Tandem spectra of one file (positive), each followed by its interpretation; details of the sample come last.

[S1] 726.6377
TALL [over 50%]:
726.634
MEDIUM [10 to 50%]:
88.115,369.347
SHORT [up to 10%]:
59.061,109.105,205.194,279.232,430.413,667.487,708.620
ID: Tentative composition C47H84NO4+. Retention time: 9.3 min.

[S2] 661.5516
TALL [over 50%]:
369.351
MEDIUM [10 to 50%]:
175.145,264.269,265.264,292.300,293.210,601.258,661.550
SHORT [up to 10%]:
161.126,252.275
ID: Candidate ion formulas, none certain: C40H73N2O5+ (score 0.20, explains 78%). Retention time: 9.3 min.

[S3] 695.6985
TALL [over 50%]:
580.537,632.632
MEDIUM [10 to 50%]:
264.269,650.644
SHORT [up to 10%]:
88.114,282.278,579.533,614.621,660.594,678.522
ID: Tentative composition C44H91N2O3+. (p = 0.69). Retention time: 9.0 min.
Assigned peaks: 264.269 C18H34N+; 614.621 C42H80NO+; 632.632 C42H82NO2+; 650.644 C42H84NO3+

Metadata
Source: Homo sapiens
Study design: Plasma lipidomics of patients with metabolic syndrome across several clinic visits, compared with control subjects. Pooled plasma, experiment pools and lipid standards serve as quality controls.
Clinical group: metabolic syndrome
Time: visit 1
Material: plasma
Project: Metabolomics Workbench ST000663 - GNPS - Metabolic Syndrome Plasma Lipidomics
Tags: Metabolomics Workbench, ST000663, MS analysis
